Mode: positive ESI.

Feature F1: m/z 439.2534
89.0599 92% "C4H9O2+";
102.0699 20%;
105.0330 19% "C7H5O+";
131.0687 13%;
133.0852 57% "C6H13O3+";
143.0726 9%;
144.0743 16%;
155.0980 19%;
166.0930 24%;
177.1076 33%;
185.0891 10%;
188.1043 20%;
189.1101 10%;
202.0816 12%;
210.1169 46%;
221.1388 29% "C10H21O5+";
227.1011 9%;
231.0899 9%;
232.1424 17%;
233.0806 100% "C13H13O4+";
240.9728 10%;
253.2069 9%;
254.1437 13%;
333.9572 15%;
334.1978 9%;
419.2179 17%;
423.2618 12%;
437.2549 34%
Which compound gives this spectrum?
Ion formula probably C20H39O10+. Estimated probability 0.55. Eluted at 3.2 min.

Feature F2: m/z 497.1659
97.0310 4%;
108.0534 4%;
136.0625 5%;
151.0387 100% "C8H7O3+";
152.0403 16%;
153.0551 11% "C8H9O3+";
154.0609 7%;
169.0493 23% "C8H9O4+";
181.0479 5%;
185.0788 58%;
233.0800 4% "C13H13O4+";
289.0929 5%;
289.1426 21% "C17H21O4+";
292.0549 4%;
295.0852 9%;
301.0946 8%;
302.0934 9%;
312.1128 5%;
313.0905 24% "C14H17O8+";
319.1097 6%;
397.3362 6%;
417.6522 5%;
420.1707 5%;
458.1775 5%;
495.1933 6%;
495.2195 6%;
495.2643 7%;
495.2996 10%
Which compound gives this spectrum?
Ion formula probably C23H29O12+. Class: Tannins. Estimated probability 0.87. Eluted at 3.2 min.

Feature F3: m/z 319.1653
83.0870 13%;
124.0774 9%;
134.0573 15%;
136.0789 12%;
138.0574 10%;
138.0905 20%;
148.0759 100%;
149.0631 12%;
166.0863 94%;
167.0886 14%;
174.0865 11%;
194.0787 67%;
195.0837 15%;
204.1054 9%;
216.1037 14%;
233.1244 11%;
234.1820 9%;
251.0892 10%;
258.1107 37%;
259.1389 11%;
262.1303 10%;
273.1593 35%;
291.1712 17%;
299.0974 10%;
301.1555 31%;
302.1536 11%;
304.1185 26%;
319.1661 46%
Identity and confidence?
Likely formula C17H22N2O4 ([M+H]+, ion C17H23N2O4+). Eluted at 3.2 min.

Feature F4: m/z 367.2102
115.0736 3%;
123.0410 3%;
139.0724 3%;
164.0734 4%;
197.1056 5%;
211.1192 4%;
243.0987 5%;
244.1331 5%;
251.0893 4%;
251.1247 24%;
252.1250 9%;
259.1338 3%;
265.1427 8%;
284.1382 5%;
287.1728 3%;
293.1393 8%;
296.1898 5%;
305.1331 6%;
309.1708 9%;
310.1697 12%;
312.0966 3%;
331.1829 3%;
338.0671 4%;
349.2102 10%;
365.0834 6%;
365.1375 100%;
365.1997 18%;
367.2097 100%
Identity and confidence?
Ion formula probably C18H32NaO6+. This scan alone may not settle the call. Eluted at 3.2 min.

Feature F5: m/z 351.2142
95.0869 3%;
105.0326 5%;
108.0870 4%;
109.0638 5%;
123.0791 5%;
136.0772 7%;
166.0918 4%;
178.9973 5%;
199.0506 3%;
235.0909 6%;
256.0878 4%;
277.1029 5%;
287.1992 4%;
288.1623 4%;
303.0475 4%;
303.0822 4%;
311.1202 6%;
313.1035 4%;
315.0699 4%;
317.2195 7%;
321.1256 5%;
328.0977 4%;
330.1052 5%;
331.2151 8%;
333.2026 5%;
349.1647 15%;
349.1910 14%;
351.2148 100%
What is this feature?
Ion formula probably C18H32NaO5+. The call may need more than this one scan. Eluted at 3.2 min.

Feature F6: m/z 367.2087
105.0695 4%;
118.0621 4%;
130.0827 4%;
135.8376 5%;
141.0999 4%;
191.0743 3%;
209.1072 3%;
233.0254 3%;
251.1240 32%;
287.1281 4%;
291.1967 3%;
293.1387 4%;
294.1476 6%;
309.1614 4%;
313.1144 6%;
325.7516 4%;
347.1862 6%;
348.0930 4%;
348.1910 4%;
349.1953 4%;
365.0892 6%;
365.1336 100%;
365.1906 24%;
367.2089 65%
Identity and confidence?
Ion formula probably C18H32NaO6+. This scan alone may not settle the call. Eluted at 3.2 min.

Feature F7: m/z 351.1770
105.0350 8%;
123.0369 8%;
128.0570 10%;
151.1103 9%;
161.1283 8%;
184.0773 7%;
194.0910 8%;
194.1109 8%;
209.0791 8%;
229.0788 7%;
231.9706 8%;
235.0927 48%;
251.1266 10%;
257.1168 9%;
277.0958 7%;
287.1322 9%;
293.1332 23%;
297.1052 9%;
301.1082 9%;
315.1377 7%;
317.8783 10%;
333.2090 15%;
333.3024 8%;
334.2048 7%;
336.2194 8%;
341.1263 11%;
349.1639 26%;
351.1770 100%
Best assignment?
Ion formula probably C17H28NaO6+. This scan alone may not settle the call. Eluted at 3.3 min.

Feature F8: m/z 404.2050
81.0336 2% "C5H5O+";
135.1183 2%;
137.0620 3%;
147.0838 2%;
178.0848 3%;
181.0814 3%;
189.1089 2%;
196.1356 2%;
204.0688 2%;
228.1131 2%;
233.0809 3% "C13H13O4+";
245.0973 2%;
266.0917 3%;
268.0977 3%;
269.0896 3%;
272.1209 3%;
274.1142 2%;
289.0472 2%;
297.1061 2%;
319.1175 2%;
333.1026 3%;
334.1073 2%;
335.1485 2% "C18H23O6+ (loss of C2H8NNa)";
344.1832 29% "C18H27NNaO4+ (loss of C2H4O2)";
345.1799 5%;
375.6892 3%;
402.1871 3%;
404.2051 100% "C20H31NNaO6+ (precursor)"
Annotation?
Ion formula probably C20H31NNaO6+. This scan alone may not settle the call. Estimated probability 0.74. Eluted at 3.3 min.

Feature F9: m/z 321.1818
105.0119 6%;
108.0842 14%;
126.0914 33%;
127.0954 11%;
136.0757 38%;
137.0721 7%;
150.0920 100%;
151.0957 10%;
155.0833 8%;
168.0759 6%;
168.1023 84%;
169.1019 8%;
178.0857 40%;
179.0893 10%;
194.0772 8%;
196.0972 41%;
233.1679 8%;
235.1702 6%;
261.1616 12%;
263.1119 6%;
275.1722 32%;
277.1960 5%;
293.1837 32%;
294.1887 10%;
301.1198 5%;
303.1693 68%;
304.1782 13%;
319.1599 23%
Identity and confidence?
Losses from the precursor: C2H4O2 to 261.1616. Low-mass fragments fit 136.0757 C8H10NO+, 126.0914 C7H12NO+. Often a marker: 136.0757 (tyrosine immonium); isomers are possible. No confident formula. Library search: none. Eluted at 3.3 min.

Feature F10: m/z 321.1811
83.0849 10% "C6H11+";
108.0799 26% "C7H10N+";
126.0919 32% "C7H12NO+";
136.0757 44% "C8H10NO+";
150.0921 48% "C9H12NO+";
151.0934 5%;
158.0645 3%;
168.1026 78% "C9H14NO2+";
169.1070 12%;
173.0567 3%;
178.0860 48% "C10H12NO2+";
179.0902 6%;
196.0963 63% "C10H14NO3+";
197.1012 4%;
261.1613 5%;
262.1640 3%;
275.1763 23%;
276.1838 5%;
285.1606 3%;
293.1877 53%;
294.1898 6%;
303.1716 100%;
304.1759 18%;
305.1734 5%;
319.1540 9%;
321.1791 99% "C17H25N2O4+ (precursor)"
Which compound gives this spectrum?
Likely formula C17H24N2O4 ([M+H]+, ion C17H25N2O4+). This scan alone may not settle the call. Estimated probability 0.90. Eluted at 3.3 min.

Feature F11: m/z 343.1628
81.0728 3%;
85.0639 3% "C5H9O+";
105.0322 8%;
123.0810 4% "C8H11O+";
128.8701 5%;
137.1000 3%;
150.0930 3%;
158.0324 3%;
163.0744 67% "C10H11O2+";
164.0772 11%;
181.0514 5%;
197.1124 6%;
212.0649 3%;
223.0279 3%;
229.1117 3%;
232.0979 3%;
257.1536 3%;
265.1815 3%;
272.1674 3%;
281.1424 4%;
285.1661 3%;
306.1631 3%;
310.2133 3%;
324.1787 3%;
326.0847 4%;
326.2181 3%;
341.1570 7%;
343.1631 100%
Which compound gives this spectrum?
Ion formula probably C17H24N2NaO4+. This scan alone may not settle the call. Estimated probability 0.79. Eluted at 3.3 min.

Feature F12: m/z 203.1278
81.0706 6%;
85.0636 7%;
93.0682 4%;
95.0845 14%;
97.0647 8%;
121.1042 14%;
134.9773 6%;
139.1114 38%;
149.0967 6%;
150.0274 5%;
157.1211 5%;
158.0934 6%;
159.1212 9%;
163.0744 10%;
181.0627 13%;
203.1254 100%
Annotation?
Losses from the precursor: CH2O2 to 157.1211, 3 H2O to 149.0967, CH2O2 + H2O to 139.1114. Low-mass fragments fit 139.1114 C9H15O+, 97.0647 C6H9O+. No confident formula. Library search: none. Eluted at 3.4 min.

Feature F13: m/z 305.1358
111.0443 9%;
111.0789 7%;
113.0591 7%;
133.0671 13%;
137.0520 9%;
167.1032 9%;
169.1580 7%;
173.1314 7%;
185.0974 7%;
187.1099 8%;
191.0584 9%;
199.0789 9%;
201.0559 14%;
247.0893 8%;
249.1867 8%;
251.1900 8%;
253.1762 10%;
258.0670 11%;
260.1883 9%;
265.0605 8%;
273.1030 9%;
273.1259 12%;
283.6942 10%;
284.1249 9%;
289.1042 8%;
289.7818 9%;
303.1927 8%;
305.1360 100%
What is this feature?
Ion formula probably C15H22NaO5+. This scan alone may not settle the call. Eluted at 3.4 min.

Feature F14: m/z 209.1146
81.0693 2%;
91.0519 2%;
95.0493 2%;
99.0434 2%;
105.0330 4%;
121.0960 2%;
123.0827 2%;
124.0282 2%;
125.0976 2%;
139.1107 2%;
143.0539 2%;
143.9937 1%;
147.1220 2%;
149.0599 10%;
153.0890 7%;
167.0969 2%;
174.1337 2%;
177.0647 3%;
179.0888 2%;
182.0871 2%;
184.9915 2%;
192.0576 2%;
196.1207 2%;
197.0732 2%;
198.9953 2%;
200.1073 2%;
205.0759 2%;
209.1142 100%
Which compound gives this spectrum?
Ion formula probably C10H18NaO3+. Eluted at 3.4 min.

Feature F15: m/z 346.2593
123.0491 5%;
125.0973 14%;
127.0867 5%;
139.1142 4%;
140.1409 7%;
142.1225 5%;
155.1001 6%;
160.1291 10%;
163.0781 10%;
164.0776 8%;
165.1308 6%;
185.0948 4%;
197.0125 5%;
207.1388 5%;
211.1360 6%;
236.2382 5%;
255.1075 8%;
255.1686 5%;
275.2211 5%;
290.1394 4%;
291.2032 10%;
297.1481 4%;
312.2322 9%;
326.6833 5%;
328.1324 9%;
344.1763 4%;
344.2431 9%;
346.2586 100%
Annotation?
Ion formula probably C18H36NO5+. This scan alone may not settle the call. Eluted at 3.4 min.

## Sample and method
Species: Homo sapiens
Acquired on: maXis
Sample: material: feces
Study: Danone fermentation study
